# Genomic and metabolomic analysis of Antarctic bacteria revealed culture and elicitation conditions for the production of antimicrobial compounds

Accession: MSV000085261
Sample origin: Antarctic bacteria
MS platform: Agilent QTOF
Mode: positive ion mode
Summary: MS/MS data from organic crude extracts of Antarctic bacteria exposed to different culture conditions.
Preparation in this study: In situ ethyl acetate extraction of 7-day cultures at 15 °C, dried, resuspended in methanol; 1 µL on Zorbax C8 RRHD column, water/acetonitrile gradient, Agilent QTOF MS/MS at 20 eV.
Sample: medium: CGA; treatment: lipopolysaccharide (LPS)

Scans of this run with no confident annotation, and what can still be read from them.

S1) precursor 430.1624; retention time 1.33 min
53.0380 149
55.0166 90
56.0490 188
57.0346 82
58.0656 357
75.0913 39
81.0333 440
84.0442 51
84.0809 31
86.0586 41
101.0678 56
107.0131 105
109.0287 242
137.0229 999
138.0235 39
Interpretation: By mass alone: 84.0442 C4H6NO+, 58.0656 C3H8N+, 57.0346 C3H5O+, 56.0490 C3H6N+, 55.0166 C3H3O+. Candidate ion formulas, none certain: C18H28N3O7S+ 0.13. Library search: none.

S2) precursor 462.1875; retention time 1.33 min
53.0380 35
55.0517 31
56.0489 107 C3H6N+
72.0803 195 C4H10N+
73.0821 30
74.0604 224 C3H8NO+
81.0343 114 C5H5O+
109.0271 125 C6H5O2+
137.0228 999 C7H5O3+
138.0237 92
Interpretation: Ion formula probably C22H28N3O8+. Confidence 0.72.

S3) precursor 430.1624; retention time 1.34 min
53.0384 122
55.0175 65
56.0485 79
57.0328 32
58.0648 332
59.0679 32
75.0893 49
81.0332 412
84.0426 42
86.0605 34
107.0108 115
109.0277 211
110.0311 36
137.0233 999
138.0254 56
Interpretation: By mass alone: 58.0648 C3H8N+, 56.0485 C3H6N+, 55.0175 C3H3O+. No formula scored well. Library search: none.

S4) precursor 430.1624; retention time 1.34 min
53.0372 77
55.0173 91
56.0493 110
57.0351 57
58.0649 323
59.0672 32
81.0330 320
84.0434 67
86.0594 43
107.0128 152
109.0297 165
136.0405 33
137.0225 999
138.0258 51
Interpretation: By mass alone: 58.0649 C3H8N+, 56.0493 C3H6N+, 55.0173 C3H3O+. Candidate ion formulas, none certain: C18H28N3O7S+ 0.09. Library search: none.

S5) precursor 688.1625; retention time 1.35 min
60.0446 267 C2H6NO+
116.0311 31
123.0435 142 C7H7O2+
136.0412 36
137.0234 999 C7H5O3+
138.0264 34
150.0551 361 C8H8NO2+
157.0589 37
178.0491 357 C9H8NO3+
224.0546 475 C10H10NO5+
225.0551 53
Interpretation: [M+H]+ of C30H29N3O16; best candidate, uncertain: apo-Enterobactin, O=C(NC(COC(=O)C(COC(=O)C(CO)NC(=O)c1cccc(O)c1O)NC(=O)c1cccc(O)c1O)C(=O)O)c1cccc(O)c1O. Confidence 0.53.
Possible structures for C30H29N3O16 [M+H]+ (probability): apo-Enterobactin, O=C(NC(COC(=O)C(COC(=O)C(CO)NC(=O)c1cccc(O)c1O)NC(=O)c1cccc(O)c1O)C(=O)O)c1cccc(O)c1O 0.53 | none of these 0.47

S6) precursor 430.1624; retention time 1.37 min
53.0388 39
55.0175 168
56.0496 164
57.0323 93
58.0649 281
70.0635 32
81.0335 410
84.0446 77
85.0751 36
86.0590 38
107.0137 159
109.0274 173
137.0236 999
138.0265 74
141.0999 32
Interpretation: By mass alone: 84.0446 C4H6NO+, 58.0649 C3H8N+, 57.0323 C3H5O+, 56.0496 C3H6N+, 55.0175 C3H3O+. Candidate ion formulas, none certain: C18H28N3O7S+ 0.13. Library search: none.

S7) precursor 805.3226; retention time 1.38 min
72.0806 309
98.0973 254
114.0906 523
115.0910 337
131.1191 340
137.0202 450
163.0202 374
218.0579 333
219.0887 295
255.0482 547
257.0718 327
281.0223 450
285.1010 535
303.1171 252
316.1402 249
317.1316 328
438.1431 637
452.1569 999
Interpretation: By mass alone: 131.1191 C6H15N2O+, 98.0973 C6H12N+, 72.0806 C4H10N+. No formula scored well. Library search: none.

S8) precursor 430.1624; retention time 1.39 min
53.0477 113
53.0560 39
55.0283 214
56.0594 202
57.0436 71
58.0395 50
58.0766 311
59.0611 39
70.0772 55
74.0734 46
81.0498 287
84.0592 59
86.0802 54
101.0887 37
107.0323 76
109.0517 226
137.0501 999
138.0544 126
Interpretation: By mass alone: 107.0323 C3H7O4+, 57.0436 C2H5N2+, 55.0283 C2H3N2+. No formula scored well. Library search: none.

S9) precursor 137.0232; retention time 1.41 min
51.0087 159
53.0003 243
55.0154 422
55.9357 43
62.0143 999
63.0222 462 C5H3+ (C2H2O3 lost)
Interpretation: Ion formula probably C7H5O3+. Confidence 0.73.
Possible structures for C7H4O3 [M+H]+ (probability): 2,5-dihydroxybicyclo[4.1.0]hepta-1,3,5-trien-7-one, O=c1c2c(O)ccc(O)c12 0.06 | 2-oxabicyclo[4.2.0]octa-1(6),3-diene-5,8-dione, O=C1Cc2c1occc2=O 0.06 | none of these 0.88

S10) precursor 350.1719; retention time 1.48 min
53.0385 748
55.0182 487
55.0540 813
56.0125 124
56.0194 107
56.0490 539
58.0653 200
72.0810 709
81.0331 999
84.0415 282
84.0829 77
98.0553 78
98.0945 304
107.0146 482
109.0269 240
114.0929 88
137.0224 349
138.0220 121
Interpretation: By mass alone: 98.0945 C6H12N+, 72.0810 C4H10N+, 58.0653 C3H8N+, 56.0490 C3H6N+, 56.0125 C2H2NO+, 55.0540 C4H7+, 55.0182 C3H3O+, 53.0385 C4H5+. No formula scored well. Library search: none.

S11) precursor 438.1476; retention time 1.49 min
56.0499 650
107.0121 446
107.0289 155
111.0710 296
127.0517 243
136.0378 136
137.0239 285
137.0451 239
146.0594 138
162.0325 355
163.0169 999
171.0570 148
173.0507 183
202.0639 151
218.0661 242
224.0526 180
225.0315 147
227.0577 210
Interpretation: By mass alone: 56.0499 C3H6N+. No formula scored well. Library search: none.

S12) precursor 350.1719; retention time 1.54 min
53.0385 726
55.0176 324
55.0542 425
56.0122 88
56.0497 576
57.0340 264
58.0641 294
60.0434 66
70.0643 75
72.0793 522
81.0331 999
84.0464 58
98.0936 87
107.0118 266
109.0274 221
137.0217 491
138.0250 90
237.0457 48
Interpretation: By mass alone: 72.0793 C4H10N+, 70.0643 C4H8N+, 60.0434 C2H6NO+, 58.0641 C3H8N+, 57.0340 C3H5O+, 56.0497 C3H6N+, 56.0122 C2H2NO+, 55.0542 C4H7+, 55.0176 C3H3O+, 53.0385 C4H5+. Candidate ion formulas, none certain: C22H24NO3+ 0.27. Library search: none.

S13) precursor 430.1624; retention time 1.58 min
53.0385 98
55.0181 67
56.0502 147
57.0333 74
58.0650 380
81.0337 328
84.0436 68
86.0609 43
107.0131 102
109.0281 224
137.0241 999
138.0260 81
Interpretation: By mass alone: 58.0650 C3H8N+, 57.0333 C3H5O+, 56.0502 C3H6N+, 55.0181 C3H3O+. Candidate ion formulas, none certain: C18H28N3O7S+ 0.08. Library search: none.

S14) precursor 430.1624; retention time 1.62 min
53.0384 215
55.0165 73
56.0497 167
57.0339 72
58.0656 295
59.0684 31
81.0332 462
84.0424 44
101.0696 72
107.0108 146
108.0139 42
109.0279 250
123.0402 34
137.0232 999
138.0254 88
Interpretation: By mass alone: 101.0696 C4H9N2O+, 58.0656 C3H8N+, 57.0339 C3H5O+, 56.0497 C3H6N+, 55.0165 C3H3O+. Candidate ion formulas, none certain: C18H28N3O7S+ 0.09. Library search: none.

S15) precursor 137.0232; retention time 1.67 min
50.0155 657
50.9938 31
51.0230 556 C4H3+ (C3H2O3 lost)
52.0295 375
53.0029 330 C3HO+ (C4H4O2 lost)
61.0041 999
62.0164 753
63.0240 665 C5H3+ (C2H2O3 lost)
Interpretation: Likely formula C7H4O3 ([M+H]+, ion C7H5O3+). Confidence 0.81.
Possible structures for C7H4O3 [M+H]+ (probability): 2,3-dihydroxybicyclo[4.1.0]hepta-1(6),2,4-trien-7-one, O=c1c2ccc(O)c(O)c12 0.09 | O=C1Oc2cccc(O)c21 (in silico) 0.06 | 1,2-benzodioxol-3-one, O=c1ooc2ccccc12 0.05 | 2,5-dihydroxybicyclo[4.1.0]hepta-1,3,5-trien-7-one, O=c1c2c(O)ccc(O)c12 0.05 | O=C1Oc2c(O)cccc21 (in silico) 0.03 | none of these 0.72
